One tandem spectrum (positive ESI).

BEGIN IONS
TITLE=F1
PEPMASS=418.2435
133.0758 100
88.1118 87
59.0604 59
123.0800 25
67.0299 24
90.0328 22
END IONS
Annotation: Low-mass fragments fit 133.0758 C8H9N2+, 123.0800 C8H11O+, 88.1118 C5H14N+, 59.0604 C2H7N2+. The spectrum may be mixed. RT = 294 s Energy setting: 30.

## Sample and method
Species: Caenorhabditis elegans
MS platform: Thermo Orbitrap ID-X Tribrid
Genotype: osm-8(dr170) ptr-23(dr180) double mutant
Material: whole worms (day 1 adults)
Medium: NGM plates with OP50, 51 mM NaCl
Method: positive mode lipidomics, C18
Time: day 1 adult
Run details: sample source: C.Elegans tissue
Data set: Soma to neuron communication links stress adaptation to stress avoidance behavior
